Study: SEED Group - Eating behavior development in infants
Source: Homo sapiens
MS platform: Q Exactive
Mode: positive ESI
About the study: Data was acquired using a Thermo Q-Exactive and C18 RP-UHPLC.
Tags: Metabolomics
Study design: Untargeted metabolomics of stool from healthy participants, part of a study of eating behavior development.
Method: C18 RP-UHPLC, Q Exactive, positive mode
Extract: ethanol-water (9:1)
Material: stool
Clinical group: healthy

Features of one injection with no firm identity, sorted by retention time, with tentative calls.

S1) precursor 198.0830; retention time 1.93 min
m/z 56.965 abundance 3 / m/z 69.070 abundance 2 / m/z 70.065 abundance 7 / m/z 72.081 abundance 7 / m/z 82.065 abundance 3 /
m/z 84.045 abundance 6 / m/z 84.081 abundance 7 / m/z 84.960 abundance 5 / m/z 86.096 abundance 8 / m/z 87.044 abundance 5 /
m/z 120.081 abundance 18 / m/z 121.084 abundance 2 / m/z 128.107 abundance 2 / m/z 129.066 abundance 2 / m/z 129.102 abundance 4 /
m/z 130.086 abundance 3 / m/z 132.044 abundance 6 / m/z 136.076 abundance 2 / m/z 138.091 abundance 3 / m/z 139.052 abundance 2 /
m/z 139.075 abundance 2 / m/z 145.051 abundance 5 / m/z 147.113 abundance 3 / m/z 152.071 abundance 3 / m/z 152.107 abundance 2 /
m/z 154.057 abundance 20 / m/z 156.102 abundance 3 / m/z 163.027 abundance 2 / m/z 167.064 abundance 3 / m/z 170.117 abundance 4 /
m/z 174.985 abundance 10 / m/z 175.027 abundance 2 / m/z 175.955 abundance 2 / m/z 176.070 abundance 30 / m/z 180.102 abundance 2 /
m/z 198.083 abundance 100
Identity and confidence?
By mass alone: 152.107 C9H14NO+, 138.091 C8H12NO+, 136.076 C8H10NO+, 130.086 C6H12NO2+, 129.102 C6H13N2O+, 129.066 C5H9N2O2+, 120.081 C8H10N+, 87.044 C4H7O2+. Commonly read as 120.081 (phenylalanine immonium), though other structures fit. No formula scored well. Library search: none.

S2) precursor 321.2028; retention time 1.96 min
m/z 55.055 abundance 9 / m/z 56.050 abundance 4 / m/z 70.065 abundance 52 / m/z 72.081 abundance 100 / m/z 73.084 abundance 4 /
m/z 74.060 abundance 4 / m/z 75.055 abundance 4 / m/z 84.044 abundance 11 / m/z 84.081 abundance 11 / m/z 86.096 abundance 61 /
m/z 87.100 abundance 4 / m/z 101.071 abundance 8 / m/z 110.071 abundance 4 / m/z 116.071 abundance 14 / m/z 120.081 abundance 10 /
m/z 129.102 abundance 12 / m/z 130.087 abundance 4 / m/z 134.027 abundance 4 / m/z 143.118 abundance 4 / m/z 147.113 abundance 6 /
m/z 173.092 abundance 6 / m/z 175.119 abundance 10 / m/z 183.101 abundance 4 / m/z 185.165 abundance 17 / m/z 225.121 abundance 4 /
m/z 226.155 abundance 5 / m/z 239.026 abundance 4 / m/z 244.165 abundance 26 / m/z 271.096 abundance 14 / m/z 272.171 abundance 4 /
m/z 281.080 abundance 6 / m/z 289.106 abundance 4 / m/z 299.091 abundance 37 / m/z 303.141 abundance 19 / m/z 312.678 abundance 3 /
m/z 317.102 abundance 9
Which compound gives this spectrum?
By mass alone: 173.092 C7H13N2O3+, 147.113 C6H15N2O2+, 129.102 C6H13N2O+, 120.081 C8H10N+, 116.071 C5H10NO2+, 101.071 C4H9N2O+, 86.096 C5H12N+, 84.081 C5H10N+, 84.044 C4H6NO+, 72.081 C4H10N+, 70.065 C4H8N+, 55.055 C4H7+. Commonly read as 86.096 (leucine or isoleucine immonium), 70.065 (proline immonium), though other structures fit. No formula scored well. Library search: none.

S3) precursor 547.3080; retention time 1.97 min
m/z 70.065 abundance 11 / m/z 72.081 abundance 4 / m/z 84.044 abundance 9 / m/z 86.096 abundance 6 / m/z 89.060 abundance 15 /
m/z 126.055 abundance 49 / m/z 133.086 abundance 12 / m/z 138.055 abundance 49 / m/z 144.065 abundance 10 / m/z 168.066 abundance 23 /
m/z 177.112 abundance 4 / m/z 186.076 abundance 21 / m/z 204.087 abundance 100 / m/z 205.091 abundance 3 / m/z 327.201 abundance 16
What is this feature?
By mass alone: 168.066 C8H10NO3+, 144.065 C6H10NO3+, 138.055 C7H8NO2+, 126.055 C6H8NO2+, 89.060 C4H9O2+, 86.096 C5H12N+, 84.044 C4H6NO+, 70.065 C4H8N+. No formula scored well. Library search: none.

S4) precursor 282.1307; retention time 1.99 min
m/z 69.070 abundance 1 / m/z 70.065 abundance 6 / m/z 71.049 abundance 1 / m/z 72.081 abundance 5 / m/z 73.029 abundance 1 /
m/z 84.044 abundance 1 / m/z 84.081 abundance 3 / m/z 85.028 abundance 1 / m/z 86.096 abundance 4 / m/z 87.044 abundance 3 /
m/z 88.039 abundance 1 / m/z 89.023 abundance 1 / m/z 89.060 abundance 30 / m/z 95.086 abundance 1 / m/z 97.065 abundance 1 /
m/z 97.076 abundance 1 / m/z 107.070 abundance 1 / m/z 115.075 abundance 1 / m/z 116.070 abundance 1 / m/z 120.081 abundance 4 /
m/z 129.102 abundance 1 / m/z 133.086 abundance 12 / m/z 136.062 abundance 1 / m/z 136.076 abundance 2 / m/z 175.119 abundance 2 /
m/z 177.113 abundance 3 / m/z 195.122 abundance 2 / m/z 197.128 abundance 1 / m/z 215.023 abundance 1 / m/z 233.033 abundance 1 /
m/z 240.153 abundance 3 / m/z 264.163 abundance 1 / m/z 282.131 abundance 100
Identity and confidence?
By mass alone: 120.081 C8H10N+, 89.060 C4H9O2+, 87.044 C4H7O2+, 86.096 C5H12N+, 84.081 C5H10N+, 72.081 C4H10N+, 70.065 C4H8N+. Commonly read as 89.060 (polyethylene glycol unit), 70.065 (proline immonium), though other structures fit. Tentative formulas, best first: C12H21NNaO5+ 0.09. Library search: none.

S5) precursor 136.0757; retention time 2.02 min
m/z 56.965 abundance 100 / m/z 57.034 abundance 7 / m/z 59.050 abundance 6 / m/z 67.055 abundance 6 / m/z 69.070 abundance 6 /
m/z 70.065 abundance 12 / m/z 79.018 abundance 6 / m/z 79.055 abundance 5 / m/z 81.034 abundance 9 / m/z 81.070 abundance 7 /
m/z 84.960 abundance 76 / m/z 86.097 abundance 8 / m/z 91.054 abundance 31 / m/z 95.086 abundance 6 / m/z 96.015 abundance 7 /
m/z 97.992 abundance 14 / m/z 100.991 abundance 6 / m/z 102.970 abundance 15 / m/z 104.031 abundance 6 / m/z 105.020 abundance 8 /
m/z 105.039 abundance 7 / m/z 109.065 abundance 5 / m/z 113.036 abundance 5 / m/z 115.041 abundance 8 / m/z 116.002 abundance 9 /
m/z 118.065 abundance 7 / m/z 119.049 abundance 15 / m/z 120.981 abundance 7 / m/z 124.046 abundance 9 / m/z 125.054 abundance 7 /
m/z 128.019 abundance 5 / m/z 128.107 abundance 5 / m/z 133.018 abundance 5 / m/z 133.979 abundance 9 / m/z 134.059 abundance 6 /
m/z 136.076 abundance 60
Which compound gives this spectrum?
Ion formula C8H10NO+; adduct and structure open.

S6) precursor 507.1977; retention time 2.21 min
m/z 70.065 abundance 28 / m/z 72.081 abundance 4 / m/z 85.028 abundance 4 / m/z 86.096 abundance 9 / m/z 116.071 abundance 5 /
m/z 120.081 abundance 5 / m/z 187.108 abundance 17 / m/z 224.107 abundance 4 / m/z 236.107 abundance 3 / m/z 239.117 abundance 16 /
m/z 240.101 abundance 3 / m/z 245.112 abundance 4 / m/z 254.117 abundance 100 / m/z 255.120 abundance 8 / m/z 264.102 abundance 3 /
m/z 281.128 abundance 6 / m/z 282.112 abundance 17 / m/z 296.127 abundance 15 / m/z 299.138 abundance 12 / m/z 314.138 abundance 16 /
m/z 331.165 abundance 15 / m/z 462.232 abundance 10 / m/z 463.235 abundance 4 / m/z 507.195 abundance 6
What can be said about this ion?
Neutral losses: C6H8O6 to 331.165. By mass alone: 116.071 C5H10NO2+, 86.096 C5H12N+, 70.065 C4H8N+. Commonly read as 70.065 (proline immonium), though other structures fit. Tentative formulas, best first: C24H31N2O10+ 0.10; C25H35N2O5S2+ 0.10. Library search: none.

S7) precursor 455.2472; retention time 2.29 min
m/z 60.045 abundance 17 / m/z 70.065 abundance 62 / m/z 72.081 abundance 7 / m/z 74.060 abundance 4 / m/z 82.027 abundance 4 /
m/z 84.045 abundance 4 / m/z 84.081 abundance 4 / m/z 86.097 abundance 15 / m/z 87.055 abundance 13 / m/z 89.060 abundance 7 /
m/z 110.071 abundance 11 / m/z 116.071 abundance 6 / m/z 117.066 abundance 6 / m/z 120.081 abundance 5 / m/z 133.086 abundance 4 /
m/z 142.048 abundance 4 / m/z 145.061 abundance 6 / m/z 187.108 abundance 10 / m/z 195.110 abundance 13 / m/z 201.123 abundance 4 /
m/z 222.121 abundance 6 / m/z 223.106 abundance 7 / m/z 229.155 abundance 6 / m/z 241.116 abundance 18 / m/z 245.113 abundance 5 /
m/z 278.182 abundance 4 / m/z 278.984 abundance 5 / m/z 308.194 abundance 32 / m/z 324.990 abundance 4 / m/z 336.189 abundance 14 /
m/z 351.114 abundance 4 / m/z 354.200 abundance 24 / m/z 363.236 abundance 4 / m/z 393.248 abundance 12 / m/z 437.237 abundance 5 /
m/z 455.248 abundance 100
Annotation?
Ion C19H36N4NaO7+, likely [M+Na]+ of C19H36N4O7; structure open. This ion alone may not settle the call.
Peaks: 60.045 C2H6NO+; 70.065 C4H8N+; 72.081 C4H10N+; 74.060 C3H8NO+; 82.027 C2H5NNaO+; 84.045 C4H6NO+; 84.081 C5H10N+; 86.097 C5H12N+; 87.055 C3H7N2O+; 89.060 C4H9O2+; 110.071 C5H8N3+; 116.071 C5H10NO2+; 117.066 C4H9N2O2+; 120.081 C8H10N+; 142.048 C4H9NNaO3+; 145.061 C5H9N2O3+; 187.108 C8H15N2O3+; 195.110 C8H16N2NaO2+; 201.123 C9H17N2O3+; 222.121 C9H17N3NaO2+; 223.106 C9H16N2NaO3+; 241.116 C9H18N2NaO4+; 245.113 C10H17N2O5+; 308.194 C14H27N3NaO3+ loss of C5H9NO4; 336.189 C15H27N3NaO4+ loss of C4H9NO3; 354.200 C15H29N3NaO5+ loss of C4H7NO2; 363.236 C17H32N4NaO3+ loss of C2H4O4; 393.248 C18H34N4NaO4+ loss of CH2O3; 437.237 C19H34N4NaO6+ loss of H2O; 455.248 C19H36N4NaO7+ (precursor)

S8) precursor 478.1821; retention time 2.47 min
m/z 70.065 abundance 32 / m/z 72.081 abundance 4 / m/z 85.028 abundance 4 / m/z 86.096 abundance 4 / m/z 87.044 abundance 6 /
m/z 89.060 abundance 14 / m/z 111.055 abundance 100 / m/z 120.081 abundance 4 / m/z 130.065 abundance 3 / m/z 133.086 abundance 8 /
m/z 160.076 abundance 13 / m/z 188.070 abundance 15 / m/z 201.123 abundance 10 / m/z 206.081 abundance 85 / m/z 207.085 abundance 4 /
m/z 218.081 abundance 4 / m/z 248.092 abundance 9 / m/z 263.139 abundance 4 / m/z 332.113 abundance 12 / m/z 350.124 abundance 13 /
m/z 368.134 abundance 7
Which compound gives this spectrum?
By mass alone: 111.055 C5H7N2O+, 89.060 C4H9O2+, 87.044 C4H7O2+, 70.065 C4H8N+. Commonly read as 70.065 (proline immonium), though other structures fit. Tentative formulas, best first: C22H28N3O9+ 0.25. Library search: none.

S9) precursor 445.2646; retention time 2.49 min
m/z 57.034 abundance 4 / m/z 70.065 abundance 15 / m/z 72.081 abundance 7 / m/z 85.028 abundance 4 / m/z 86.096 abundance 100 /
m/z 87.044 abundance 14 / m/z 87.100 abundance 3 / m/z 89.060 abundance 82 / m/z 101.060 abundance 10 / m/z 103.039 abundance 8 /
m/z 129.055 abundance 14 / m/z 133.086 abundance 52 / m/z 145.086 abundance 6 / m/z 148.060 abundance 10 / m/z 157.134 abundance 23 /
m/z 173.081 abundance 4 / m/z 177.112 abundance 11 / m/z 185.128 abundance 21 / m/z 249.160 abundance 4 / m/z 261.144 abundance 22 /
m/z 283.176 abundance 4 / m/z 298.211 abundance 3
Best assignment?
Ion C20H37N4O7+, likely [M+H]+ of C20H36N4O7; structure open. This scan alone may not settle the call.
Peaks: 70.065 C4H8N+; 72.081 C4H10N+; 85.028 C4H5O2+; 86.096 C5H12N+; 87.044 C4H7O2+; 89.060 C4H9O2+; 101.060 C5H9O2+; 103.039 C4H7O3+; 129.055 C6H9O3+; 145.086 C7H13O3+; 148.060 C5H10NO4+; 157.134 C8H17N2O+; 173.081 C8H13O4+; 177.112 C8H17O4+; 185.128 C9H17N2O2+; 249.160 C14H21N2O2+ loss of C6H16N2O5; 261.144 C11H21N2O5+ loss of C9H16N2O2

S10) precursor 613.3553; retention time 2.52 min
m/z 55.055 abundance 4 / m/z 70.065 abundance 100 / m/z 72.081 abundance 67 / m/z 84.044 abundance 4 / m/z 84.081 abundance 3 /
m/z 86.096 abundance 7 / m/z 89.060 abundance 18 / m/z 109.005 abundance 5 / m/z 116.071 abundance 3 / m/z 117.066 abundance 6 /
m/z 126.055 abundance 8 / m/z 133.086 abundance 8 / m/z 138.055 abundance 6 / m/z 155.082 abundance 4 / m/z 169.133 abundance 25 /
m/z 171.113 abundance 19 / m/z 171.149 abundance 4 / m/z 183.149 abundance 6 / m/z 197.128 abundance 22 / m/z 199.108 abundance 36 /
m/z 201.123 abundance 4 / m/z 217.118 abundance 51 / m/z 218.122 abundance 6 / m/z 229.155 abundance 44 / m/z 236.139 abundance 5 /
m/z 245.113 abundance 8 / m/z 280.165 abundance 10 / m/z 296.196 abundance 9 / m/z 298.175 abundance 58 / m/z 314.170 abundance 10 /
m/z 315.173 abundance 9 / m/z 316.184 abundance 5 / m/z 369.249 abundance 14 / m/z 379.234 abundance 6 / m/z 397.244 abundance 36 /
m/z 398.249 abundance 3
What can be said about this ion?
Tentative composition C28H49N6O9+.
Peaks: 70.065 C4H8N+; 72.081 C4H10N+; 84.044 C4H6NO+; 86.096 C5H12N+; 89.060 C4H9O2+; 117.066 C4H9N2O2+; 126.055 C6H8NO2+; 138.055 C7H8NO2+; 155.082 C7H11N2O2+; 169.133 C9H17N2O+; 171.113 C8H15N2O2+; 183.149 C10H19N2O+; 197.128 C10H17N2O2+; 199.108 C9H15N2O3+; 217.118 C9H17N2O4+; 229.155 C11H21N2O3+; 236.139 C12H18N3O2+; 245.113 C10H17N2O5+; 280.165 C14H22N3O3+; 296.196 C15H26N3O3+; 298.175 C14H24N3O4+; 314.170 C14H24N3O5+; 315.173 C23H23O+

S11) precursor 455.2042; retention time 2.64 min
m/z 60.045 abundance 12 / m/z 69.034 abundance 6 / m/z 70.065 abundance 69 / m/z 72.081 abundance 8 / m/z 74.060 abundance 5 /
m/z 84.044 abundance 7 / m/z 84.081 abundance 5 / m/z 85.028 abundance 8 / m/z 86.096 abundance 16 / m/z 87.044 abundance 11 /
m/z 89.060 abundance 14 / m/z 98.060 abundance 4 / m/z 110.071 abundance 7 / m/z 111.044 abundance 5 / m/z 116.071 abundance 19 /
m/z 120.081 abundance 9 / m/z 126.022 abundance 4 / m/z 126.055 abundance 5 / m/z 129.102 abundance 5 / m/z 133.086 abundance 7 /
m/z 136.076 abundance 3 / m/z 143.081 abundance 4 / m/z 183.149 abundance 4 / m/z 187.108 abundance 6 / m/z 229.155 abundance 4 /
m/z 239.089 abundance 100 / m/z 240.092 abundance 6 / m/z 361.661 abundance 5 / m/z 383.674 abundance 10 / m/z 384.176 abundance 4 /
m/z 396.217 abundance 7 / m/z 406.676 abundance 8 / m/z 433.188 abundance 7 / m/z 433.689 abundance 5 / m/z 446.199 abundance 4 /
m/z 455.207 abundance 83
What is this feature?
By mass alone: 126.055 C6H8NO2+, 120.081 C8H10N+, 116.071 C5H10NO2+, 111.044 C6H7O2+, 110.071 C5H8N3+, 89.060 C4H9O2+, 87.044 C4H7O2+, 86.096 C5H12N+, 85.028 C4H5O2+, 84.044 C4H6NO+, 72.081 C4H10N+, 70.065 C4H8N+, 69.034 C4H5O+, 60.045 C2H6NO+. Commonly read as 86.096 (leucine or isoleucine immonium), 70.065 (proline immonium), though other structures fit. No formula scored well. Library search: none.

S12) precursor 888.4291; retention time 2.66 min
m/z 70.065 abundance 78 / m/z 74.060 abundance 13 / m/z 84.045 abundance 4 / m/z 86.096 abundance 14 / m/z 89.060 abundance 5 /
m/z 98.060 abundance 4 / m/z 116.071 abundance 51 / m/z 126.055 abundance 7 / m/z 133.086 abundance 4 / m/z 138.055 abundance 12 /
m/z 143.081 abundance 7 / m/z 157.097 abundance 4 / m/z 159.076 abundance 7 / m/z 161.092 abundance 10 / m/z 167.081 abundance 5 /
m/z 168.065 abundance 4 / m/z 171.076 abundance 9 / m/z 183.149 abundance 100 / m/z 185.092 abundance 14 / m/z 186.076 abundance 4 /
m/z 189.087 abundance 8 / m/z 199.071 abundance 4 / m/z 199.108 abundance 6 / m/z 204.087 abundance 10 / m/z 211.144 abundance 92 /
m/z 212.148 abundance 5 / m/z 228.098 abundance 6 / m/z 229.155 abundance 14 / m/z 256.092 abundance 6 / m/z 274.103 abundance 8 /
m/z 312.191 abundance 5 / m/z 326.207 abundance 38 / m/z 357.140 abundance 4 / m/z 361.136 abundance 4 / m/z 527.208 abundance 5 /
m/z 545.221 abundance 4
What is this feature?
By mass alone: 171.076 C7H11N2O3+, 167.081 C8H11N2O2+, 161.092 C6H13N2O3+, 159.076 C6H11N2O3+, 143.081 C6H11N2O2+, 138.055 C7H8NO2+, 126.055 C6H8NO2+, 116.071 C5H10NO2+, 89.060 C4H9O2+, 86.096 C5H12N+, 74.060 C3H8NO+, 70.065 C4H8N+. Commonly read as 70.065 (proline immonium), though other structures fit. No formula scored well. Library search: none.

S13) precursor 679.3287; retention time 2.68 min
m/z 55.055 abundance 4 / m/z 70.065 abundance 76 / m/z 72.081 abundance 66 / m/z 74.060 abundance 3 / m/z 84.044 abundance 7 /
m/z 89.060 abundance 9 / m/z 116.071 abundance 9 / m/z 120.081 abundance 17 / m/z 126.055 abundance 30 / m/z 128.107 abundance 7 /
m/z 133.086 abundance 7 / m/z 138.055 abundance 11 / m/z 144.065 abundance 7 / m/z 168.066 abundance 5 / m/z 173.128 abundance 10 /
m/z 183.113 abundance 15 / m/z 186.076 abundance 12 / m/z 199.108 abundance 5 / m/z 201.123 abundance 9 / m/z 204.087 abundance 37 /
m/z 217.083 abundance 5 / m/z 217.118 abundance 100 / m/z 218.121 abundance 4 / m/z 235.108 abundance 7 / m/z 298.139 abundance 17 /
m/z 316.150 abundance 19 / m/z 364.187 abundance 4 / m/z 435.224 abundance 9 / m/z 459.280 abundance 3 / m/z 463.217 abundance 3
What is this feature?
By mass alone: 173.128 C8H17N2O2+, 144.065 C6H10NO3+, 138.055 C7H8NO2+, 128.107 C7H14NO+, 126.055 C6H8NO2+, 120.081 C8H10N+, 116.071 C5H10NO2+, 89.060 C4H9O2+, 84.044 C4H6NO+, 72.081 C4H10N+, 70.065 C4H8N+. Commonly read as 120.081 (phenylalanine immonium), 70.065 (proline immonium), though other structures fit. No formula scored well. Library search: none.

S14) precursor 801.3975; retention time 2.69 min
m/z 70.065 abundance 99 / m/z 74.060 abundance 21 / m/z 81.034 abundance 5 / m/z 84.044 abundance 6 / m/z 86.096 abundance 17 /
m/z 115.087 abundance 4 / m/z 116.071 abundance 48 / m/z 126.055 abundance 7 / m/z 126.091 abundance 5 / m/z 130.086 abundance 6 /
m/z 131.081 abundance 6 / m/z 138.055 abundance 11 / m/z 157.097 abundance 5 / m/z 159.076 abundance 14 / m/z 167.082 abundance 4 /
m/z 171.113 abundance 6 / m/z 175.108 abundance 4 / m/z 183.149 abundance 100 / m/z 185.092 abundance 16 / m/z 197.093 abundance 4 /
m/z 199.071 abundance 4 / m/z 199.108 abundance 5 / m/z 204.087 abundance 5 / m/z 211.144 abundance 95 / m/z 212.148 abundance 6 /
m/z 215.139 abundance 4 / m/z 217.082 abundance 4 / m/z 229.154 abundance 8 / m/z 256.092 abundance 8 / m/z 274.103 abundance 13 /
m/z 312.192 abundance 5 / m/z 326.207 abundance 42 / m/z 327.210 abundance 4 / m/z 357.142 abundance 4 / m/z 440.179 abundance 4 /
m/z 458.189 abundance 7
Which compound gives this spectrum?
By mass alone: 171.113 C8H15N2O2+, 159.076 C6H11N2O3+, 157.097 C7H13N2O2+, 138.055 C7H8NO2+, 131.081 C5H11N2O2+, 130.086 C6H12NO2+, 126.091 C7H12NO+, 126.055 C6H8NO2+, 116.071 C5H10NO2+, 86.096 C5H12N+, 84.044 C4H6NO+, 74.060 C3H8NO+, 70.065 C4H8N+. Commonly read as 86.096 (leucine or isoleucine immonium), 70.065 (proline immonium), though other structures fit. No formula scored well. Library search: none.

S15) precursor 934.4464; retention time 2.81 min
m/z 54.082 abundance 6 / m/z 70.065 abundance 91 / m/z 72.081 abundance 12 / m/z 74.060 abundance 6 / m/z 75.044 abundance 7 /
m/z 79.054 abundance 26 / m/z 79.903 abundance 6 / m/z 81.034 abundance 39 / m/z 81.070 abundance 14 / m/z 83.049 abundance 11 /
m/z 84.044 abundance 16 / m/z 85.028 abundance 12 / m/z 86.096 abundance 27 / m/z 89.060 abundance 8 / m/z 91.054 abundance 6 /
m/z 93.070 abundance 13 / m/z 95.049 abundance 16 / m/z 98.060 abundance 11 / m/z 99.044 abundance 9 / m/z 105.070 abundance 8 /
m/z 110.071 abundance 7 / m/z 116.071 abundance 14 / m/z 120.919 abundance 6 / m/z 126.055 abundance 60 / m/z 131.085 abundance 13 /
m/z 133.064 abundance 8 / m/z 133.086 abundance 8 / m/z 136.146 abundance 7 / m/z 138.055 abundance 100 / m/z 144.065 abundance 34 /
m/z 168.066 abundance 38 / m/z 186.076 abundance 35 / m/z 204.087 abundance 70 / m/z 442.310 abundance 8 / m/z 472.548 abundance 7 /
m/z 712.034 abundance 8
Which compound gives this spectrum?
By mass alone: 168.066 C8H10NO3+, 144.065 C6H10NO3+, 138.055 C7H8NO2+, 131.085 C10H11+, 126.055 C6H8NO2+, 116.071 C5H10NO2+, 110.071 C5H8N3+, 105.070 C8H9+, 99.044 C5H7O2+, 98.060 C5H8NO+, 95.049 C6H7O+, 93.070 C7H9+, 91.054 C7H7+, 89.060 C4H9O2+, 86.096 C5H12N+, 85.028 C4H5O2+, 84.044 C4H6NO+, 83.049 C5H7O+, 81.070 C6H9+, 81.034 C5H5O+, 79.054 C6H7+, 75.044 C3H7O2+, 74.060 C3H8NO+, 72.081 C4H10N+, 70.065 C4H8N+. Commonly read as 86.096 (leucine or isoleucine immonium), 84.044 (glutamate or glutamine fragment), 70.065 (proline immonium), though other structures fit. No formula scored well. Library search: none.

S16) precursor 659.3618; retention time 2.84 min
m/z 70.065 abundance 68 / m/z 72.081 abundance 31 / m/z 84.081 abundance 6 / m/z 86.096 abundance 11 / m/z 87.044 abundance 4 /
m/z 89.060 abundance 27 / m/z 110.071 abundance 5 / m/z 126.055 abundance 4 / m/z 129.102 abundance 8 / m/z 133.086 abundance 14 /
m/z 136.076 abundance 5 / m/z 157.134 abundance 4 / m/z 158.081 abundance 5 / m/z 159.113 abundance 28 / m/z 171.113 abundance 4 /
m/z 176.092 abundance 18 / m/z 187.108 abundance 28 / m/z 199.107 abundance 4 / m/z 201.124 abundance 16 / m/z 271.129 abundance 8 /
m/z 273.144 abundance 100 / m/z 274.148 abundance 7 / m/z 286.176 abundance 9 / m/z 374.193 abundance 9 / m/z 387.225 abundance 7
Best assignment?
Tentative composition C29H51N6O11+. The call may need more than this one scan.
Peaks: 70.065 C4H8N+; 72.081 C4H10N+; 84.081 C5H10N+; 86.096 C5H12N+; 89.060 C4H9O2+; 110.071 C5H8N3+; 126.055 C6H8NO2+; 129.102 C6H13N2O+; 136.076 C8H10NO+; 157.134 C8H17N2O+; 158.081 C7H12NO3+; 159.113 C7H15N2O2+; 171.113 C8H15N2O2+; 176.092 C7H14NO4+; 187.108 C8H15N2O3+; 201.124 C9H17N2O3+; 271.129 C12H19N2O5+; 273.144 C12H21N2O5+; 286.176 C13H24N3O4+; 374.193 C16H28N3O7+
